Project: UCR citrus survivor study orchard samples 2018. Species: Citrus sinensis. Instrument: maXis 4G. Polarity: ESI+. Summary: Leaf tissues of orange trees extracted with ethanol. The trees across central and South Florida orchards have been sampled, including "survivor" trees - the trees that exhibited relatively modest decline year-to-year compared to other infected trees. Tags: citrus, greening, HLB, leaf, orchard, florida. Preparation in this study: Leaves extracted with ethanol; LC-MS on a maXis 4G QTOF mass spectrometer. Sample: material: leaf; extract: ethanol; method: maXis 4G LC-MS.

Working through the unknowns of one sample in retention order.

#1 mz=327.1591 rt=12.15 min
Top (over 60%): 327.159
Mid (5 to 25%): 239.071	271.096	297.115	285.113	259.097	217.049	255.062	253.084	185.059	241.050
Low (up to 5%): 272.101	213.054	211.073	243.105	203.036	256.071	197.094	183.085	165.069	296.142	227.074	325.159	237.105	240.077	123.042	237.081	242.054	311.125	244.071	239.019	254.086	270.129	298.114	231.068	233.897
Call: Likely formula C20H22O4 ([M+H]+, ion C20H23O4+).

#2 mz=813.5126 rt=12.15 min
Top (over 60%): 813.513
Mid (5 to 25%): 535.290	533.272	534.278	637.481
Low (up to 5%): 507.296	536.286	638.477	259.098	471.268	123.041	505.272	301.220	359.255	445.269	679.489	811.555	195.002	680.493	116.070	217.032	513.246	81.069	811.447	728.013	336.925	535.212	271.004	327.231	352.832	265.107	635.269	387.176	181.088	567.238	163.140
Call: Best ion formula, uncertain: C45H74NaO11+.
Assigned peaks: 123.041 = C5H8NaO2+; 217.032 = C6H10NaO7+; 265.107 = C14H17O5+; 327.231 = C22H31O2+; 359.255 = C21H36NaO3+; 507.296 = C28H43O8+; 513.246 = C27H38NaO8+; 533.272 = C27H42NaO9+; 637.481 = C39H66NaO5+; 638.477 = C37H66O8+•; 679.489 = C41H68NaO6+; 813.513 = precursor

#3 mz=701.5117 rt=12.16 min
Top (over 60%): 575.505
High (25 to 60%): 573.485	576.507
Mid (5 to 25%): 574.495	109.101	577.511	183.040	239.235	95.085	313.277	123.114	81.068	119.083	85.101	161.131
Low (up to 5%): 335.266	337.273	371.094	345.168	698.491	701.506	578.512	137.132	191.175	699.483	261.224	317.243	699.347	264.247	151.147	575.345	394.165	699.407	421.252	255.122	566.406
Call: Likely 1-palmitoyl-2-linoleoyl-glycero-3-phosphoethanol, CCCCCC=CCC=CCCCCCCCC(=O)OC(COC(=O)CCCCCCCCCCCCCCC)COP(=O)(O)OCC or a close isomer (C39H73O8P, [M+H]+). Likely class: Glycerophospholipids. A better scan would help confirm this.
Assigned peaks: 85.101 = C6H13+; 95.085 = C7H11+; 109.101 = C8H13+; 337.273 = C21H37O3+; 345.168 = C13H30O8P+; 574.495 = C37H66O4+•; 575.505 = C37H67O4+; 701.506 = precursor
Structure candidates for C39H73O8P [M+H]+, most likely first: 1-palmitoyl-2-linoleoyl-glycero-3-phosphoethanol, CCCCCC=CCC=CCCCCCCCC(=O)OC(COC(=O)CCCCCCCCCCCCCCC)COP(=O)(O)OCC 0.17; CCCCCCCC=CCCCCCCCC(=O)OCC(COP(=O)(O)OCC)OC(=O)CCCCCCCC=CCCCCCCC 0.03; CCCCCC=CCC=CCCCCCCCC(=O)OCC(COP(=O)(O)OCC)OC(=O)CCCCCCCCCCCCCCC 0.03; CCCCC=CCC=CCCCCCCCC(=O)OC(COC(=O)CCCCCCCCCCCCCCCC)COP(=O)(O)OCC 0.03; something else 0.74

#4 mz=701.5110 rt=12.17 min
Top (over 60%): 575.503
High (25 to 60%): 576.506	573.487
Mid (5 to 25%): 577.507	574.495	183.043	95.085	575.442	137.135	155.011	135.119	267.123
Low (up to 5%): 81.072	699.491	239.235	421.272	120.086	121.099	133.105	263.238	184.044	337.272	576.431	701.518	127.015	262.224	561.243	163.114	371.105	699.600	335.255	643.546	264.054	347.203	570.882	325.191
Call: Tentatively 1-palmitoyl-2-linoleoyl-glycero-3-phosphoethanol, CCCCCC=CCC=CCCCCCCCC(=O)OC(COC(=O)CCCCCCCCCCCCCCC)COP(=O)(O)OCC or a related isomer (C39H73O8P, [M+H]+). Likely class: Glycerophospholipids.
Assigned peaks: 95.085 = C7H11+; 155.011 = C3H8O5P+; 183.043 = C12H7O2+; 267.123 = C14H19O5+; 573.487 = C37H65O4+; 574.495 = C37H66O4+•; 575.442 = C32H64O6P+; 575.503 = C37H67O4+; 701.518 = precursor
Structure candidates for C39H73O8P [M+H]+, most likely first: 1-palmitoyl-2-linoleoyl-glycero-3-phosphoethanol, CCCCCC=CCC=CCCCCCCCC(=O)OC(COC(=O)CCCCCCCCCCCCCCC)COP(=O)(O)OCC 0.53; CCCCCC=CCC=CCCCCCCCC(=O)OCC(COP(=O)(O)OCC)OC(=O)CCCCCCCCCCCCCCC 0.13; CCCCCC=CCC=CCCCCCCCC(=O)OC(COC(=O)C(C)CCCCCCCCCCCCC)COP(=O)(O)OCC 0.03; something else 0.31

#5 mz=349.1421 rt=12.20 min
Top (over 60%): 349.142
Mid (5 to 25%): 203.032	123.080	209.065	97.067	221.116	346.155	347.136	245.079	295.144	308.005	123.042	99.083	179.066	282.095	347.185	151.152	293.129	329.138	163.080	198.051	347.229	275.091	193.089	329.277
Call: The ion is C20H22NaO4+. Another ion of the same compound would help confirm this.

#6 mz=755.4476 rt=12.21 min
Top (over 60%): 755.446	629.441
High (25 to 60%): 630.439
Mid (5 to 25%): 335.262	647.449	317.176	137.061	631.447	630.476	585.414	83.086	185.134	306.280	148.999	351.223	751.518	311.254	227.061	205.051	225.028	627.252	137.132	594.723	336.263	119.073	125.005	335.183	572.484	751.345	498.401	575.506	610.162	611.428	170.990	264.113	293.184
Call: Low-mass fragments fit 137.132 C10H17+, 83.086 C6H11+.

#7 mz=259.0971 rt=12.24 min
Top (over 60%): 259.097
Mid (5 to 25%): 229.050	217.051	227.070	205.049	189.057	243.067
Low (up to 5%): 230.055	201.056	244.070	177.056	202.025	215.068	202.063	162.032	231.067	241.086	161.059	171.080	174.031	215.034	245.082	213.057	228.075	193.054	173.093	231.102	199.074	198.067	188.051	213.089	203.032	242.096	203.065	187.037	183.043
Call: The ion is C15H15O4+. May be an in-source fragment.

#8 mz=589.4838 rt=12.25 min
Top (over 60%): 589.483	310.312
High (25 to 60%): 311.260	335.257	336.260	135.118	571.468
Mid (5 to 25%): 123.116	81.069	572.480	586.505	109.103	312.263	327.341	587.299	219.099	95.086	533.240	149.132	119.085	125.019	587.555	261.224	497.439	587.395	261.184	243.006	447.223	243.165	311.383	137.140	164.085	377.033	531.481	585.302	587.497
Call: Best ion formula, uncertain: C37H65O5+.
